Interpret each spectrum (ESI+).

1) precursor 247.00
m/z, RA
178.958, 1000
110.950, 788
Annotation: Likely inorganic or metal-containing ion. A better scan would help confirm this. RT = 57 s

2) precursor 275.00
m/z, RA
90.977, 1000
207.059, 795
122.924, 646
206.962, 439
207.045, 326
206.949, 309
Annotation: Likely inorganic or metal-containing ion. RT = 57 s

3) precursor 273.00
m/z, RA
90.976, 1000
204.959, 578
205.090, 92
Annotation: Likely inorganic or metal-containing ion. RT = 57 s

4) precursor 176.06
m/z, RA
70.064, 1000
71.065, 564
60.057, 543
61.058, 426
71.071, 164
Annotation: Likely inorganic or metal-containing ion. A better scan would help confirm this. RT = 57 s

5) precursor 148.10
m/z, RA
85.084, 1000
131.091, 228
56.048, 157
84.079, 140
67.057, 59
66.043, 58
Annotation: Likely inorganic or metal-containing ion. A better scan would help confirm this. RT = 58 s

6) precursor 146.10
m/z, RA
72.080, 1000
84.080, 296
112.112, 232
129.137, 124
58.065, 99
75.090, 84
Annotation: Likely inorganic or metal-containing ion. A better scan would help confirm this. RT = 58 s

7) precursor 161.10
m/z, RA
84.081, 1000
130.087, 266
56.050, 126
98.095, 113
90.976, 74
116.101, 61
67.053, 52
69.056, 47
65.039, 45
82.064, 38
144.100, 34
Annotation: Likely inorganic or metal-containing ion. A better scan would help confirm this. RT = 58 s

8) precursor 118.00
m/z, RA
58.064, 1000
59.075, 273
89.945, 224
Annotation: Likely inorganic or metal-containing ion. A better scan would help confirm this. RT = 59 s

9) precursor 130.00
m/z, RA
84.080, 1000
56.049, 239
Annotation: Likely inorganic or metal-containing ion. A better scan would help confirm this. RT = 59 s

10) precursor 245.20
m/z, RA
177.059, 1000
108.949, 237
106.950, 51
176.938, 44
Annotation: Likely inorganic or metal-containing ion. A better scan would help confirm this. RT = 59 s

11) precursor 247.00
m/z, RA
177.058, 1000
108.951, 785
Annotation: Likely inorganic or metal-containing ion. A better scan would help confirm this. RT = 59 s

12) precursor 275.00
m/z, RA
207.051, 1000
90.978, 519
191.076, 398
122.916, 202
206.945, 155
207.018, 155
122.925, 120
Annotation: Likely inorganic or metal-containing ion. RT = 59 s

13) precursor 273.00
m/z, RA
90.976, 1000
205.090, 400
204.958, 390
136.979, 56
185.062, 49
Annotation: Likely inorganic or metal-containing ion. RT = 60 s

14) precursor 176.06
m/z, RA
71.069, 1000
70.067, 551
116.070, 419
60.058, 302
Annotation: Likely inorganic or metal-containing ion. A better scan would help confirm this. RT = 60 s

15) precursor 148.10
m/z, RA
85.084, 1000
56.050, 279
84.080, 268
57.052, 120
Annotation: Likely inorganic or metal-containing ion. A better scan would help confirm this. RT = 60 s

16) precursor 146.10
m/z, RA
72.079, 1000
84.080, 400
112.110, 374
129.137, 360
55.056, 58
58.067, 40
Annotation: Likely inorganic or metal-containing ion. A better scan would help confirm this. RT = 61 s

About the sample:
Sample origin: Mus musculus
Instrument: ABI Sciex 5600 TripleTOF
Sample metadata: treatment: none (chow diet); material: serum; genotype: Ahr knockout (Ahr-/-); chromatography: Reversed phase; ACQUITY UPLC BEH C18 (100 x 2.1mm,1.7um)
Project: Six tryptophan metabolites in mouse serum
